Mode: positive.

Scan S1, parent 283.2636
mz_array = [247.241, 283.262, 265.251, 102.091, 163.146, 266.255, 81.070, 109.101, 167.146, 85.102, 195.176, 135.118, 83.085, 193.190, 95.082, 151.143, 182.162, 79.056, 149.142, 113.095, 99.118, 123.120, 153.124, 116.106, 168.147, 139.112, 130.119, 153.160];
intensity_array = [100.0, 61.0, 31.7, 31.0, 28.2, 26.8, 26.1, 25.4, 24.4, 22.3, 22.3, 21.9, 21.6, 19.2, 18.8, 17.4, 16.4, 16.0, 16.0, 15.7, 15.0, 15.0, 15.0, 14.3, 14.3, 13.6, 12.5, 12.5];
Ion formula C18H35O2+; adduct and structure open. May be an in-source fragment. tR 6.7 min.

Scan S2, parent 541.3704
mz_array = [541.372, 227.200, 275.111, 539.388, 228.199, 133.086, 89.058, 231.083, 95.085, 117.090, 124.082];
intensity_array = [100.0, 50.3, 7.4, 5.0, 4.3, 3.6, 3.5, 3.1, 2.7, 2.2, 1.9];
Likely CCCCCCCCCCCCCCCCCC(=O)OCCOCCOCCOCCOCC(=O)O or a close isomer (C28H54O8, [M+Na]+). Likely class: Carboxylic acids and derivatives. A better scan would help confirm this. (p = 0.72). tR 6.7 min.
Candidates for C28H54O8 [M+Na]+, with the chance of each: CCCCCCCCCCCCCCCCCC(=O)OCCOCCOCCOCCOCC(=O)O, p=72%; something else, p=28%
Assigned peaks: 541.372 precursor; 275.111 C12H19O7+; 231.083 C8H16NaO6+; 227.200 C14H27O2+; 117.090 C6H13O2+; 95.085 C7H11+

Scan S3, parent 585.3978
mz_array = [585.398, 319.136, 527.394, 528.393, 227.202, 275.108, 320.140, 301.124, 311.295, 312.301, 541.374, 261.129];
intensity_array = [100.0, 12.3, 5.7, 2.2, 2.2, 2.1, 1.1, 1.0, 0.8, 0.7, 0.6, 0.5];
Likely CCCCCCCCCCCCCCCCCC(=O)OCCOCCOCCOCCOCCOCC(=O)O or a close isomer (C30H58O9, [M+Na]+). Likely class: Carboxylic acids and derivatives. (p = 0.71). tR 6.5 min.
Candidates for C30H58O9 [M+Na]+, with the chance of each: CCCCCCCCCCCCCCCCCC(=O)OCCOCCOCCOCCOCCOCC(=O)O, p=71%; something else, p=29%
Assigned peaks: 585.398 precursor; 527.394 C30H55O7+ (loss of H3NaO2); 301.124 C12H22NaO7+; 275.108 C10H20NaO7+; 261.129 C10H22NaO6+

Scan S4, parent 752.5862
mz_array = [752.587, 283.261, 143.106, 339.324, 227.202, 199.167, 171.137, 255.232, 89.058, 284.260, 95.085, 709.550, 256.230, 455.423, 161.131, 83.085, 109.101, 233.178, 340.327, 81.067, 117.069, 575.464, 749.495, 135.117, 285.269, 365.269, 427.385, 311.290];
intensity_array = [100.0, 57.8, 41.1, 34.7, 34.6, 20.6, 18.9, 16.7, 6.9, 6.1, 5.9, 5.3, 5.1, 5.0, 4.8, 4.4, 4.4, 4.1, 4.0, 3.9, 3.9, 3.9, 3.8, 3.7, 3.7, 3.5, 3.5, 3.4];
Fragments with one fitting formula: 171.137 C10H19O2+, 135.117 C10H15+, 117.069 C9H9+, 109.101 C8H13+, 95.085 C7H11+, 83.085 C6H11+. tR 7.0 min.

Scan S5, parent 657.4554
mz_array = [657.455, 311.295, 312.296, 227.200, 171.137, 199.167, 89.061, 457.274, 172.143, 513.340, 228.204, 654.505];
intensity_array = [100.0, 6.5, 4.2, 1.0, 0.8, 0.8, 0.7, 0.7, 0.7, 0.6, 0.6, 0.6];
Tentative composition C34H66NaO10+. Another ion of the same compound would help confirm this. tR 6.5 min.

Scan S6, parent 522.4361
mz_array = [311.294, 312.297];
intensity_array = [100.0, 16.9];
Ion formula C28H60NO7+; adduct and structure open. Much of the strong signal is not assigned to this ion. tR 6.7 min.

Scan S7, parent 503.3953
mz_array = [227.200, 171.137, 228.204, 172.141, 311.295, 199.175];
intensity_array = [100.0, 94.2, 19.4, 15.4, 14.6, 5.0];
[M+H]+ of C28H54O7; a weak lead is CCCCCCCCCCCC(=O)OCCOCCOCCOCCOC(=O)CCCCCCC or something close to it. (p = 0.66). tR 7.1 min.
Candidates for C28H54O7 [M+H]+, with the chance of each: CCCCCCCCCCCC(=O)OCCOCCOCCOCCOC(=O)CCCCCCC, p=66%; something else, p=34%
Assigned peaks: 311.295 C20H39O2+ (loss of C8H16O5); 227.200 C14H27O2+; 171.137 C10H19O2+

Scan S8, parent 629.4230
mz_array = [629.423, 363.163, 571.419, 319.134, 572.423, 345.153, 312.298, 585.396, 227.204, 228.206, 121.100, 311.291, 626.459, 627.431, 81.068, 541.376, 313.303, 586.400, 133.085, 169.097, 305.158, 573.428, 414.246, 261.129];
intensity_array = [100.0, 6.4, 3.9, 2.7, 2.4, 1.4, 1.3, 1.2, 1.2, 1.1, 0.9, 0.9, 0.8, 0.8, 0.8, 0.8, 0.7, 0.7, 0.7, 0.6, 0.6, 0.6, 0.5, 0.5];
[M+Na]+ of C32H62O10; a weak lead is CCCCCCCCCCCCCCCCCC(=O)OCCOCCOCCOCCOCCOCCOCC(=O)O or something close to it. (p = 0.60). tR 6.5 min.
Candidates for C32H62O10 [M+Na]+, with the chance of each: CCCCCCCCCCCCCCCCCC(=O)OCCOCCOCCOCCOCCOCCOCC(=O)O, p=60%; polysorbate 60, CCCCCCCCCCCCCCCCCC(=O)OCCOCC(OCCO)C1OCC(OCCO)C1OCCO, p=5%; something else, p=35%
Assigned peaks: 629.423 precursor; 571.419 C32H59O8+ (loss of H3NaO2); 345.153 C16H25O8+; 319.134 C12H24NaO8+; 305.158 C14H25O7+; 261.129 C10H22NaO6+; 133.085 C6H13O3+; 121.100 C9H13+

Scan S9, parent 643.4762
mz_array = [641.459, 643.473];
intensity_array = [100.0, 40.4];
Ion formula C34H68NaO9+; adduct and structure open. A better scan would help confirm this. tR 7.2 min.

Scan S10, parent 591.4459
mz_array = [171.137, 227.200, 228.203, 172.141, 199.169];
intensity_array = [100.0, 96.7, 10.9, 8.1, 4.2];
Likely CCCCCCCCCCCC(=O)OCCOCCOCCOCCOCCOCCOC(=O)CCCCCCC or a close isomer (C32H62O9, [M+H]+). (p = 0.73). tR 6.7 min.
Candidates for C32H62O9 [M+H]+, with the chance of each: CCCCCCCCCCCC(=O)OCCOCCOCCOCCOCCOCCOC(=O)CCCCCCC, p=73%; CCCCCCCCCCCC(=O)OCCOCCOCCOCCOCCOCCOC(=O)C(CC)CCCC, p=3%; something else, p=24%
Assigned peaks: 227.200 C14H27O2+; 199.169 C12H23O2+; 171.137 C10H19O2+

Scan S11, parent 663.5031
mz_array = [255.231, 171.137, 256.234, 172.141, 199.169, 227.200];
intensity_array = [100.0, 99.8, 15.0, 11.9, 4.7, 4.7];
Tentative composition C36H71O10+. Another ion of the same compound would help confirm this. (p = 0.88). tR 7.2 min.
Assigned peaks: 255.231 C16H31O2+; 227.200 C14H27O2+; 199.169 C12H23O2+; 171.137 C10H19O2+

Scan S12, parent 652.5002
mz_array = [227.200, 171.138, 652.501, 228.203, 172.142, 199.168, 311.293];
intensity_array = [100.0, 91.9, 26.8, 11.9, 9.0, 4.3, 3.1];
[M+NH4]+ of C34H66O10; a weak lead is CCCCCCCCCCCC(=O)OCCOCCOCCOCCOCCOCCOCCOC(=O)CCCCCCC or something close to it. Likely class: Fatty Acyls. (p = 0.68). tR 6.6 min.
Candidates for C34H66O10 [M+NH4]+, with the chance of each: CCCCCCCCCCCC(=O)OCCOCCOCCOCCOCCOCCOCCOC(=O)CCCCCCC, p=68%; something else, p=32%
Assigned peaks: 652.501 precursor; 227.200 C14H27O2+; 199.168 C12H23O2+; 171.138 C10H19O2+

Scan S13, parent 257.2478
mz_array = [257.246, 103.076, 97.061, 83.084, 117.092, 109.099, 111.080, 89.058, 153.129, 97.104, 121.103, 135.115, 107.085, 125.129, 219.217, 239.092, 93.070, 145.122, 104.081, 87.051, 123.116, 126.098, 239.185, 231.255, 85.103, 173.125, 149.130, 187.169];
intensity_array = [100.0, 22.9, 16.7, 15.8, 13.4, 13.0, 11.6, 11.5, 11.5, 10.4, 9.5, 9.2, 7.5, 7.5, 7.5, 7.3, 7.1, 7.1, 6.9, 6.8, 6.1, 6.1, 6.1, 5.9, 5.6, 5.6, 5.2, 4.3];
Ion formula C16H33O2+; adduct and structure open. tR 6.5 min.

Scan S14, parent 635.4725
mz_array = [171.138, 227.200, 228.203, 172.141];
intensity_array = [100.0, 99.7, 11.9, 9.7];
[M+H]+ of C34H66O10; a weak lead is CCCCCCCCCCCC(=O)OCCOCCOCCOCCOCCOCCOCCOC(=O)CCCCCCC or something close to it. (p = 0.69). tR 6.6 min.
Candidates for C34H66O10 [M+H]+, with the chance of each: CCCCCCCCCCCC(=O)OCCOCCOCCOCCOCCOCCOCCOC(=O)CCCCCCC, p=69%; something else, p=31%
Assigned peaks: 227.200 C14H27O2+; 171.138 C10H19O2+

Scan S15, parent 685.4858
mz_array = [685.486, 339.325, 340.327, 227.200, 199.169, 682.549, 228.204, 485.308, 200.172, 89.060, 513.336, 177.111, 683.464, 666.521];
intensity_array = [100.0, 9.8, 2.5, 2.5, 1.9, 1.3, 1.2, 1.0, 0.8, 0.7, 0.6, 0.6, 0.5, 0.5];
[M+Na]+ of C36H70O10; a weak lead is CCCCCCCCCCCC(=O)OCCOCCOCCOCCOCCOCCOCCOC(=O)CCCCCCCCC or something close to it. (p = 0.64). tR 7.1 min.
Candidates for C36H70O10 [M+Na]+, with the chance of each: CCCCCCCCCCCC(=O)OCCOCCOCCOCCOCCOCCOCCOC(=O)CCCCCCCCC, p=64%; something else, p=36%
Assigned peaks: 685.486 precursor; 513.336 C26H50NaO8+ (loss of C10H20O2); 485.308 C24H46NaO8+; 339.325 C22H43O2+; 227.200 C14H27O2+; 199.169 C12H23O2+

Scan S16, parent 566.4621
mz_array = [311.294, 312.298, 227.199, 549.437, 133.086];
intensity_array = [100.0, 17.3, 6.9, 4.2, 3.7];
Likely CCCCCCCCCCCCCCCCCC(=O)OCCOCCOCCOCCOCCOCCO or a close isomer (C30H60O8, [M+NH4]+). (p = 0.72). tR 6.6 min.
Candidates for C30H60O8 [M+NH4]+, with the chance of each: CCCCCCCCCCCCCCCCCC(=O)OCCOCCOCCOCCOCCOCCO, p=72%; something else, p=28%
Assigned peaks: 549.437 C30H61O8+ (loss of NH3); 311.294 C20H39O2+; 227.199 C14H27O2+

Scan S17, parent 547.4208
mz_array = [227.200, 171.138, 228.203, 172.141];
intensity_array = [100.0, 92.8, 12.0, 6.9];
[M+H]+ of C30H58O8; a weak lead is CCCCCCCCCCCC(=O)OCCOCCOCCOCCOCCOC(=O)CCCCCCC or something close to it. Likely class: Glycerolipids. (p = 0.70). tR 6.9 min.
Candidates for C30H58O8 [M+H]+, with the chance of each: CCCCCCCCCCCC(=O)OCCOCCOCCOCCOCCOC(=O)CCCCCCC, p=70%; CCCCCCCCCCCC(=O)OCCOCCOCCOCCOCCOC(=O)C(CC)CCCC, p=8%; something else, p=22%
Assigned peaks: 227.200 C14H27O2+; 171.138 C10H19O2+

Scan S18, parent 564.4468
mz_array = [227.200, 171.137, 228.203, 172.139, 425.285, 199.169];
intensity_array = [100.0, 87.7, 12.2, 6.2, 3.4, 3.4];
[M+NH4]+ of C30H58O8; a weak lead is CCCCCCCCCCCC(=O)OCCOCCOCCOCCOCCOC(=O)CCCCCCC or something close to it. (p = 0.53). tR 6.9 min.
Candidates for C30H58O8 [M+NH4]+, with the chance of each: CCCCCCCCCCCC(=O)OCCOCCOCCOCCOCCOC(=O)CCCCCCC, p=48%; CCCCCCCCCCCC(=O)OCCOCCOCCOCCOCCOC(=O)C(CC)CCCC, p=7%; something else, p=45%
Assigned peaks: 227.200 C14H27O2+; 171.137 C10H19O2+

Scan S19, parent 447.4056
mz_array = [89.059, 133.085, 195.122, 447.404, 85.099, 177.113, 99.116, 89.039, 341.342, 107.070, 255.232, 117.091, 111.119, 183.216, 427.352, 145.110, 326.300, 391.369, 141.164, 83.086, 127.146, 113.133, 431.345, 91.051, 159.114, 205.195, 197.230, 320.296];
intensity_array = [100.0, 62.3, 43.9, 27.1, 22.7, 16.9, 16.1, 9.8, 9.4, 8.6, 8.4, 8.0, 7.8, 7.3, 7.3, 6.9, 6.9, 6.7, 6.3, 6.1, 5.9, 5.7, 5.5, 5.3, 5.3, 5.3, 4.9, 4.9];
[M+H]+ of C26H54O5; a weak lead is 2-[2-[2-(2-octadecoxyethoxy)ethoxy]ethoxy]ethanol, CCCCCCCCCCCCCCCCCCOCCOCCOCCOCCO or something close to it. (p = 0.51). tR 7.3 min.
Candidates for C26H54O5 [M+H]+, with the chance of each: 2-[2-[2-(2-octadecoxyethoxy)ethoxy]ethoxy]ethanol, CCCCCCCCCCCCCCCCCCOCCOCCOCCOCCO, p=46%; something else, p=54%
Assigned peaks: 447.404 precursor; 205.195 C15H25+; 195.122 C8H19O5+; 117.091 C6H13O2+; 113.133 C8H17+; 107.070 C4H11O3+; 99.116 C7H15+; 89.039 C7H5+; 83.086 C6H11+

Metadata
Organism or sample type: Homo sapiens
Instrument: maXis
Extract: 90% ethanol
Method: RP C18 LC-MS/MS positive, maXis qTOF
Material: feces (swab extract)
Study: AMG 500 antibiotics 09222016
